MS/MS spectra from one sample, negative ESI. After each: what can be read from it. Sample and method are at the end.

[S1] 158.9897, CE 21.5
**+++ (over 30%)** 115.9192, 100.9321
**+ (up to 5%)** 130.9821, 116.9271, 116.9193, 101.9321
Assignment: Likely inorganic or metal-containing ion. The spectrum may be mixed. tR 22.6 min.

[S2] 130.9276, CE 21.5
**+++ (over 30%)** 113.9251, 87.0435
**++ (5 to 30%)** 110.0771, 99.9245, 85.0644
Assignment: Likely inorganic or metal-containing ion. The spectrum may be mixed. tR 22.6 min.

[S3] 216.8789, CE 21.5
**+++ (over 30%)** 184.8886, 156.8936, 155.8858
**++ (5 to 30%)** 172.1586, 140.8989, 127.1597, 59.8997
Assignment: Likely inorganic or metal-containing ion. tR 22.6 min.

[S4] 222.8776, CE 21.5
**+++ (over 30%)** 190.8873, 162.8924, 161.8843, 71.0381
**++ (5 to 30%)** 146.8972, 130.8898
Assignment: Likely inorganic or metal-containing ion. tR 22.6 min.

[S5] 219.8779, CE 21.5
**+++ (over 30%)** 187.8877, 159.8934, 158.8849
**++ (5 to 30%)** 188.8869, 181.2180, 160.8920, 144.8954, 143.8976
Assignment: Likely inorganic or metal-containing ion. tR 22.6 min.

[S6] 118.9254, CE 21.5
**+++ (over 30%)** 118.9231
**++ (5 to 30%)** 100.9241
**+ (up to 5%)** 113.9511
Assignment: Likely inorganic or metal-containing ion. This scan alone may not settle the call. The spectrum may be mixed. tR 22.6 min.

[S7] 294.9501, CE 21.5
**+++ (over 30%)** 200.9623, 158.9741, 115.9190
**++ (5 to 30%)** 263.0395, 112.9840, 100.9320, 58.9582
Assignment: Likely inorganic or metal-containing ion. tR 22.6 min.

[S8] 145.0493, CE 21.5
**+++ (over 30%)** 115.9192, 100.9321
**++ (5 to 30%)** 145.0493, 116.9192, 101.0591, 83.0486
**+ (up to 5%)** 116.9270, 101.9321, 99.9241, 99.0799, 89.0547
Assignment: Likely inorganic or metal-containing ion. The spectrum may be mixed. tR 22.6 min.

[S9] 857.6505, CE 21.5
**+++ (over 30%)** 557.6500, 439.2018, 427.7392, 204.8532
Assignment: Best ion formula, uncertain: C52H89O9-. This scan alone may not settle the call. Some main peaks are unassigned, so the spectrum may be mixed. tR 22.6 min.

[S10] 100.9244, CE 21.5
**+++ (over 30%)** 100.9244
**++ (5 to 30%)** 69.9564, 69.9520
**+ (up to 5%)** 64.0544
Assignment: Likely inorganic or metal-containing ion. This scan alone may not settle the call. The spectrum may be mixed. tR 22.6 min.

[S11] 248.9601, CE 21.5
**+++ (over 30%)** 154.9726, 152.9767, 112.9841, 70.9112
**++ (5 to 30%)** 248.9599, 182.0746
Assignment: Likely inorganic or metal-containing ion. tR 22.6 min.

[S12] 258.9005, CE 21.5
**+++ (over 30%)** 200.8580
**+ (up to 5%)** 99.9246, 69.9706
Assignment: Likely inorganic or metal-containing ion. This scan alone may not settle the call. tR 22.6 min.

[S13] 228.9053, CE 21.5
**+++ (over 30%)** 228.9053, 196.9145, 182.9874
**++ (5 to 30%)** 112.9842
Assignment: Likely inorganic or metal-containing ion. tR 22.6 min.

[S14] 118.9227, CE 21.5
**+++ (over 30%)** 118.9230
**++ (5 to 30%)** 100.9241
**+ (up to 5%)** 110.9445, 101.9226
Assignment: Likely inorganic or metal-containing ion. This scan alone may not settle the call. The spectrum may be mixed. tR 22.6 min.

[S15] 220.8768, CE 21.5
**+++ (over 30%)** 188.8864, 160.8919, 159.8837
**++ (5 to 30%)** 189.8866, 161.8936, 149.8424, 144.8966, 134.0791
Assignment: Likely inorganic or metal-containing ion. tR 22.6 min.

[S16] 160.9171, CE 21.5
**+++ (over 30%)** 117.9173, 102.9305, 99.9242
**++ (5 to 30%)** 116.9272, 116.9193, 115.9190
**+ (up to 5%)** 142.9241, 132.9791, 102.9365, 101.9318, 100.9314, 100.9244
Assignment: Likely inorganic or metal-containing ion. The spectrum may be mixed. tR 22.6 min.

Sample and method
Sample origin: Solanum lycopersicum
Acquired on: Thermo Q Exactive Plus Orbitrap
Study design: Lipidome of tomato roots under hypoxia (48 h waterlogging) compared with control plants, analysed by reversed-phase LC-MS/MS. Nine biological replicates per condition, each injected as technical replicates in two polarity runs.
Material: roots
Extract: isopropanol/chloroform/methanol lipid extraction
Method: C30 reversed phase, negative mode
Strain: Moneymaker
Treatment: control (no waterlogging)
Study: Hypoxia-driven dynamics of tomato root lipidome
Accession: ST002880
